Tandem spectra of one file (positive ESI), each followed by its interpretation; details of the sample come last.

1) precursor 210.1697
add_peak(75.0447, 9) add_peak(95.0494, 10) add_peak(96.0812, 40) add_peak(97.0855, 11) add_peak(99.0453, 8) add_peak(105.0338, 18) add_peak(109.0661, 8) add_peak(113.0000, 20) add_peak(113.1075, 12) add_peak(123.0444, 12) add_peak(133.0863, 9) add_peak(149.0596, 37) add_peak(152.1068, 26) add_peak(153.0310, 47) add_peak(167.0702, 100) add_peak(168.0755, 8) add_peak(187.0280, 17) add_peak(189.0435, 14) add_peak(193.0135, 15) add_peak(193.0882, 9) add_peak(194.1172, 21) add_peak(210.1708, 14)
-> Small ions: 113.1075 C6H13N2+. tR 0.8 min.

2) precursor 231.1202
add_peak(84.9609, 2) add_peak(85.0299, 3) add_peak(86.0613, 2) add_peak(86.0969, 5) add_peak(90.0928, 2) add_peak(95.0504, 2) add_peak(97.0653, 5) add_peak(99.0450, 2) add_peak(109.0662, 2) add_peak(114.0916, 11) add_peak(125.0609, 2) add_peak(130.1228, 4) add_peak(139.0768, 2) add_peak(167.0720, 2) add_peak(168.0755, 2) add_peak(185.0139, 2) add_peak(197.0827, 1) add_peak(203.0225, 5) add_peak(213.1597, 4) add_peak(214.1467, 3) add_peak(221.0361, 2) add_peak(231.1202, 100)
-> Small ions: 114.0916 C6H12NO+, 86.0969 C5H12N+. Often a marker: 86.0969 (leucine or isoleucine immonium); isomers are possible. tR 0.9 min.

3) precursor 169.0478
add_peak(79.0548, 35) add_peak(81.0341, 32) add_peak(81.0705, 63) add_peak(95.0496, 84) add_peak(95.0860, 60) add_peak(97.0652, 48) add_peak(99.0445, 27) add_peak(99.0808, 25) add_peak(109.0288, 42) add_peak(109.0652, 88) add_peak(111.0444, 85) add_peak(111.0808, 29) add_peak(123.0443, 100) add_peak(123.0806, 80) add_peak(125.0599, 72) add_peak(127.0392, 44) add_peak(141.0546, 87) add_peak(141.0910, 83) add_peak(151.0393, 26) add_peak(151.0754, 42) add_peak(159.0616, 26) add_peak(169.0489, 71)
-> Small ions: 141.0546 C7H9O3+, 127.0392 C6H7O3+, 125.0599 C7H9O2+, 123.0443 C7H7O2+, 99.0445 C5H7O2+, 97.0652 C6H9O+. tR 0.9 min.

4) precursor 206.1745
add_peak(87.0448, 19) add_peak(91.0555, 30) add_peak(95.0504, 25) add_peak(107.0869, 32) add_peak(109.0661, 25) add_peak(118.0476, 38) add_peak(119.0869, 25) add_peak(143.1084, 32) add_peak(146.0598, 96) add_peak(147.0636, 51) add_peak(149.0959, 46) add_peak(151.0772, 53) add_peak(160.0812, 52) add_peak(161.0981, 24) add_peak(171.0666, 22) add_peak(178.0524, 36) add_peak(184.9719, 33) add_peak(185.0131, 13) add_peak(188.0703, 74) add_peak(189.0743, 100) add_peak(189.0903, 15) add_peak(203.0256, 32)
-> Best ion formula, uncertain: C10H24NO3+. Much of the strong signal is not assigned to this ion. tR 1.0 min.

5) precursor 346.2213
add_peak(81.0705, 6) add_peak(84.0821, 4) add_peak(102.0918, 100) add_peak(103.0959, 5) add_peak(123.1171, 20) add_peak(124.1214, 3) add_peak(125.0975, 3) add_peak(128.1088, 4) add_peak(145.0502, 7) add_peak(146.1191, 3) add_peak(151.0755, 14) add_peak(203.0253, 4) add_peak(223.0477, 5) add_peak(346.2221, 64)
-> Likely formula C17H31NO6 ([M+H]+, ion C17H32NO6+). A better scan would help confirm this. Confidence 0.88. tR 1.0 min.
Peak assignments: m/z 81.0705 C6H9+; m/z 102.0918 C5H12NO+; m/z 123.1171 C9H15+; m/z 145.0502 C6H9O4+; m/z 151.0755 C9H11O2+; m/z 346.2221 C17H32NO6+ precursor
Ranked candidates for C17H31NO6 [M+H]+: CC1(C)CC(OC(=O)CCC(=O)OCCO)CC(C)(C)N1CCO (in silico) 0.13; CC1(C)CC(OCCOC(=O)CCC(=O)O)CC(C)(C)N1CCO (in silico) 0.04; not listed 0.83

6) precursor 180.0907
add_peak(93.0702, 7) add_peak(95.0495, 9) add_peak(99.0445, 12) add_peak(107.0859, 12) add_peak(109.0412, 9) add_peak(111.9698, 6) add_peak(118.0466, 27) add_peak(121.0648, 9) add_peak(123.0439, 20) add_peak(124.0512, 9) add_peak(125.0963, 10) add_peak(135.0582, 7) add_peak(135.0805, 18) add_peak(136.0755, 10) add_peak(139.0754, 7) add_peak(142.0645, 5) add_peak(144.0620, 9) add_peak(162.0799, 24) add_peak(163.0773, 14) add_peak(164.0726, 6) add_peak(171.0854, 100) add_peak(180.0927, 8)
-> Losses from the precursor: H2O to 162.0799. Small ions: 135.0805 C9H11O+, 121.0648 C8H9O+, 107.0859 C8H11+. tR 1.0 min.

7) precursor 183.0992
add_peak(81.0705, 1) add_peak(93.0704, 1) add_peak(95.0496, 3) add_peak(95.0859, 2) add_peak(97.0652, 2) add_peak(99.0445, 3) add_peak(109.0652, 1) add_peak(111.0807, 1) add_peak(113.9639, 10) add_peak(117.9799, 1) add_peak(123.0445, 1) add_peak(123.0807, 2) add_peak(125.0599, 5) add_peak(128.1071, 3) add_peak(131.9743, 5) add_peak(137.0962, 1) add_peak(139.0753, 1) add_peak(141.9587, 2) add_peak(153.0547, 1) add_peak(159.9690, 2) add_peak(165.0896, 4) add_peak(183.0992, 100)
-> Losses from the precursor: H2O to 165.0896. Small ions: 125.0599 C7H9O2+, 123.0445 C7H7O2+, 111.0807 C7H11O+, 109.0652 C7H9O+. tR 1.0 min.

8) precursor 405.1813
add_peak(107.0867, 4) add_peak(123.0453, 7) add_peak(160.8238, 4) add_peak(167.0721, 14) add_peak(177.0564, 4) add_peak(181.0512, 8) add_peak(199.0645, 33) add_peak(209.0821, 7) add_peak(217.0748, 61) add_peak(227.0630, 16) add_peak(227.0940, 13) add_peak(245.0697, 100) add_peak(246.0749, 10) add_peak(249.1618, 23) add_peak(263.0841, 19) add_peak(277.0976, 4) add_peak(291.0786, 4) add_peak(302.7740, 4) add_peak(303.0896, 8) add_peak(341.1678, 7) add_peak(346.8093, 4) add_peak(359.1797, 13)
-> Tentative formulas, best first: C21H26FN2O5+ (score 0.40, explains 80%). tR 1.0 min.

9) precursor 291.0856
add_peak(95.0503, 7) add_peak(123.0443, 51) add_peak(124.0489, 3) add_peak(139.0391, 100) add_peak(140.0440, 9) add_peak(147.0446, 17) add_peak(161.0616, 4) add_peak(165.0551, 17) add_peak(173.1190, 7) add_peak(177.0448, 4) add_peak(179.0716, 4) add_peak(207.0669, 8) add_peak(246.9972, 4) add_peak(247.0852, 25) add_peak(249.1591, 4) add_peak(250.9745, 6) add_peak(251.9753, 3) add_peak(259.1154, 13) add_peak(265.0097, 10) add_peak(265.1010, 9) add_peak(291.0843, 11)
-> Likely formula C15H14O6 ([M+H]+, ion C15H15O6+). A better scan would help confirm this. Confidence 0.71. tR 1.0 min.
Peak assignments: m/z 123.0443 C7H7O2+; m/z 139.0391 C7H7O3+; m/z 147.0446 C9H7O2+; m/z 165.0551 C9H9O3+; m/z 291.0843 C15H15O6+ precursor
Ranked candidates for C15H14O6 [M+H]+: epicatechin, Oc1cc(O)c2c(c1)OC(c1ccc(O)c(O)c1)C(O)C2 0.24; 3`,4,4`,5,7-Pentahydroxyflavan, Oc1cc(O)c2c(c1)OC(c1ccc(O)c(O)c1)CC2O 0.03; 2-(2,3-dihydroxyphenyl)-3,4-dihydro-2H-chromene-3,5,7-triol, Oc1cc(O)c2c(c1)OC(c1cccc(O)c1O)C(O)C2 0.03; not listed 0.70

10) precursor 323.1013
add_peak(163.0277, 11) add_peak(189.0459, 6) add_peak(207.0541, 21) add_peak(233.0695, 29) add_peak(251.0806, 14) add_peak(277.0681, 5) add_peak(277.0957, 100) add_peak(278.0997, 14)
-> Reads as metal adduct ion. Confidence 0.51. tR 1.0 min.

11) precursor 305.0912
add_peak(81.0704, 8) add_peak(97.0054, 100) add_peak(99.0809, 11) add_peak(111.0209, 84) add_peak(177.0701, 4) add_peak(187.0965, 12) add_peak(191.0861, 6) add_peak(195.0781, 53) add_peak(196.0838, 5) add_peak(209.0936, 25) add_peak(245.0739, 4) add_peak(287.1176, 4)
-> Best ion formula, uncertain: C9H23O7P2+. Confidence 0.65. tR 1.0 min.
Peak assignments: m/z 81.0704 C6H9+; m/z 97.0054 CH6O3P+; m/z 99.0809 C6H11O+; m/z 111.0209 C2H8O3P+; m/z 187.0965 C9H15O4+; m/z 195.0781 C7H16O4P+; m/z 209.0936 C8H18O4P+ (CH5O3P lost)

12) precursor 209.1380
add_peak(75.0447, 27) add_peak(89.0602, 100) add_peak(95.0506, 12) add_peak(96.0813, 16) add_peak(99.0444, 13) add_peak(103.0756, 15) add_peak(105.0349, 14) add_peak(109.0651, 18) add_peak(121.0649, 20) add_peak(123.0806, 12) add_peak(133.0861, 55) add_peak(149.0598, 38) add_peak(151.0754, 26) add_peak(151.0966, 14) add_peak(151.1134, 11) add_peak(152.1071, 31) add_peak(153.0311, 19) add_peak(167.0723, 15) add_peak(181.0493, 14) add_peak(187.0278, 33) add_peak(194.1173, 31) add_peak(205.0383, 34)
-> Likely formula C9H20O5 ([M+H]+, ion C9H21O5+). tR 1.1 min.

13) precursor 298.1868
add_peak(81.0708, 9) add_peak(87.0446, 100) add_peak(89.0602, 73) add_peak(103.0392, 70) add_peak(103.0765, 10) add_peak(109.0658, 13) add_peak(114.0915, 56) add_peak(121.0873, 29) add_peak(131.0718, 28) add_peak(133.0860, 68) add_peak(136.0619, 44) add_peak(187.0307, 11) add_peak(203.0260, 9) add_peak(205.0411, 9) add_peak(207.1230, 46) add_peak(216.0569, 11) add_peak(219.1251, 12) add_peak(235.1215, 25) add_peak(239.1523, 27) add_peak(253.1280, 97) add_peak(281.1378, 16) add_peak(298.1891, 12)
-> Best ion formula, uncertain: C12H28NO7+. Confidence 0.59. tR 1.1 min.
Peak assignments: m/z 81.0708 C6H9+; m/z 87.0446 C4H7O2+; m/z 89.0602 C4H9O2+; m/z 103.0392 C4H7O3+; m/z 109.0658 C7H9O+; m/z 207.1230 C9H19O5+ (C3H9NO2 lost); m/z 253.1280 C10H21O7+ (C2H7N lost); m/z 298.1891 C12H28NO7+ precursor

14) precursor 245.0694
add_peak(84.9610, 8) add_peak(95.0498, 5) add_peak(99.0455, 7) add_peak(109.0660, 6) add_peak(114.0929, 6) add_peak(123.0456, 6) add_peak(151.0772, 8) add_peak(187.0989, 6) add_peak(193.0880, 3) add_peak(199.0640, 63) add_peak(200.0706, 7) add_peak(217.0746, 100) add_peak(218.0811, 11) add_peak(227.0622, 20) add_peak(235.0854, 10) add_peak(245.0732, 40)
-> Reads as metal adduct ion. Confidence 0.85. tR 1.1 min.

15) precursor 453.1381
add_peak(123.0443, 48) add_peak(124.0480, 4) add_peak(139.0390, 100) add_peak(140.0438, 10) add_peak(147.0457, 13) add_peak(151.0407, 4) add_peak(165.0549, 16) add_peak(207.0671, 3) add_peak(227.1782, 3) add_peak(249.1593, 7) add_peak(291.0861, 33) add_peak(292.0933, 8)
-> Tentatively Catechin 7-O-glucopyranoside, OCC1OC(Oc2cc(O)c3c(c2)OC(c2ccc(O)c(O)c2)C(O)C3)C(O)C(O)C1O or a related isomer (C21H24O11, [M+H]+). Likely class: Flavonoids. Confidence 0.50. tR 1.1 min.
Peak assignments: m/z 123.0443 C7H7O2+; m/z 139.0390 C7H7O3+; m/z 165.0549 C9H9O3+; m/z 291.0861 C15H15O6+
Ranked candidates for C21H24O11 [M+H]+: Catechin 7-O-glucopyranoside, OCC1OC(Oc2cc(O)c3c(c2)OC(c2ccc(O)c(O)c2)C(O)C3)C(O)C(O)C1O 0.50; Catechin-5-O-glucoside, OCC1OC(Oc2cc(O)cc3c2CC(O)C(c2ccc(O)c(O)c2)O3)C(O)C(O)C1O 0.17; Catechin 4'-O-glucopyranoside, OCC1OC(Oc2ccc(C3Oc4cc(O)cc(O)c4CC3O)cc2O)C(O)C(O)C1O 0.07; Catechin 3'-glucoside, OCC1OC(Oc2cc(C3Oc4cc(O)cc(O)c4CC3O)ccc2O)C(O)C(O)C1O 0.05; not listed 0.21

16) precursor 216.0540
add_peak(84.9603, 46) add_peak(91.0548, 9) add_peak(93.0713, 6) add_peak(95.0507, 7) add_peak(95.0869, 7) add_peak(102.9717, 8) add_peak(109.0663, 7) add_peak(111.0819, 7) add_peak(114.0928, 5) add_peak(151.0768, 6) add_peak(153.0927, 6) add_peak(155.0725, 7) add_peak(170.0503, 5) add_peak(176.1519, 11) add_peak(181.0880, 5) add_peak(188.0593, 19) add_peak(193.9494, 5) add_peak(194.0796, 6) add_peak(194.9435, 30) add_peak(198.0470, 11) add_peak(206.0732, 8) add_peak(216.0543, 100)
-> Losses from the precursor: CO to 188.0593. tR 1.1 min.

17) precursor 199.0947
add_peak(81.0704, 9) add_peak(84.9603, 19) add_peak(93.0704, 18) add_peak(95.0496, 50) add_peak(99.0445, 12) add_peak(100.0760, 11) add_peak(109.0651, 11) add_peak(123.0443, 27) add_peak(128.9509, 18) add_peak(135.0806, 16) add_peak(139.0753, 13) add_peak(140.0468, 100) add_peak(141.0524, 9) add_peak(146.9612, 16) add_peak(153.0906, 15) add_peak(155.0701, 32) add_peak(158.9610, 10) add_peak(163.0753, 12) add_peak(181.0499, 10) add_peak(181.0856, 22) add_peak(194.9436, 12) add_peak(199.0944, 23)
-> Losses from the precursor: H2O to 181.0856, CH2O2 to 153.0906. Small ions: 135.0806 C9H11O+, 123.0443 C7H7O2+. tR 1.1 min.

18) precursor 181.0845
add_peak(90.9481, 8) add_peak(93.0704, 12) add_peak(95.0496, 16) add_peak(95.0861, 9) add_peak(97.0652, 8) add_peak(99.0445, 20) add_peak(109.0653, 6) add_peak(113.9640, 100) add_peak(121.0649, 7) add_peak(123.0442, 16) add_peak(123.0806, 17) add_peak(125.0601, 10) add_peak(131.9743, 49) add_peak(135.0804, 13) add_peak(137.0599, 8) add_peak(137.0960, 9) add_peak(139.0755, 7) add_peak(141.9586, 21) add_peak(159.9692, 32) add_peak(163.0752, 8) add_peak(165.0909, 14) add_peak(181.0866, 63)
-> Small ions: 135.0804 C9H11O+, 125.0601 C7H9O2+, 123.0806 C8H11O+, 123.0442 C7H7O2+, 121.0649 C8H9O+, 109.0653 C7H9O+, 99.0445 C5H7O2+, 97.0652 C6H9O+, 95.0861 C7H11+, 95.0496 C6H7O+, 93.0704 C7H9+. tR 1.2 min.

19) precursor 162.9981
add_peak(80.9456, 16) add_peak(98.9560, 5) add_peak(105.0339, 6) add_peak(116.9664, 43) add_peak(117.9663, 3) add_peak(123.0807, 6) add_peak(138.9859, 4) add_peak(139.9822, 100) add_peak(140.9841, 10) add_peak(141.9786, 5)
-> Reads as inorganic or metal-containing ion. Confidence 0.80. tR 1.2 min.

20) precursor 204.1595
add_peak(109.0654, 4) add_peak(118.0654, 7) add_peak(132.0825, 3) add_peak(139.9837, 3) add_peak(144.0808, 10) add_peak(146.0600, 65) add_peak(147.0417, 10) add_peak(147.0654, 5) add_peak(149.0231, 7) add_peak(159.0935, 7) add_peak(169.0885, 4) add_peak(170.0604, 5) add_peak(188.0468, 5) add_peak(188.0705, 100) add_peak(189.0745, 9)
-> Best ion formula, uncertain: C10H22NO3+. This spectrum alone may not be enough to confirm it. Much of the strong signal is not assigned to this ion. tR 1.2 min.

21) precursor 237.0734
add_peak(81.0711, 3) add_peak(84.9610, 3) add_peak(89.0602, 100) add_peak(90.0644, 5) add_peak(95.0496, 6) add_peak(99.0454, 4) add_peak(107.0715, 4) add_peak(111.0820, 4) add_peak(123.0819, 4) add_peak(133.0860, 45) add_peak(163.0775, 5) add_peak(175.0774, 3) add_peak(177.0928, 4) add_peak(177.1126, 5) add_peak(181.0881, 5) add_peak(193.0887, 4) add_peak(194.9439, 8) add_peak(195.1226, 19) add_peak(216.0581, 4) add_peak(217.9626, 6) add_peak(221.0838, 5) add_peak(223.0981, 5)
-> Likely formula C10H14O5 ([M+Na]+, ion C10H14NaO5+). Another ion of the same compound would help confirm this. Confidence 0.75. tR 1.2 min.
Peak assignments: m/z 89.0602 C4H9O2+; m/z 95.0496 C6H7O+

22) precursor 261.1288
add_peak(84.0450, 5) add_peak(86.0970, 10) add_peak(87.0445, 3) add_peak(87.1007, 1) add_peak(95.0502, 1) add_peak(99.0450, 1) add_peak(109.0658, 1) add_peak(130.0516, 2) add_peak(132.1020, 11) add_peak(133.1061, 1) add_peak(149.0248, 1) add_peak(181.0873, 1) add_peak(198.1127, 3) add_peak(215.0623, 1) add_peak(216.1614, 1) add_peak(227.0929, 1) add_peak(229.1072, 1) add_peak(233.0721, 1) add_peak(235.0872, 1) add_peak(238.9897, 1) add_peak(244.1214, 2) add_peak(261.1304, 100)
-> Small ions: 132.1020 C6H14NO2+, 87.0445 C4H7O2+, 86.0970 C5H12N+, 84.0450 C4H6NO+. Often a marker: 86.0970 (leucine or isoleucine immonium), 84.0450 (glutamate or glutamine fragment); isomers are possible. tR 1.2 min.

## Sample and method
Source given for the study: environmental samples
Acquired on: Q Exactive
Study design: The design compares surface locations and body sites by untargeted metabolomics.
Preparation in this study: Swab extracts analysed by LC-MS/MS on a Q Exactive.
Sample: area: Driver; material: car surface swab
Data set: MS Human habitat Group 3
Tags: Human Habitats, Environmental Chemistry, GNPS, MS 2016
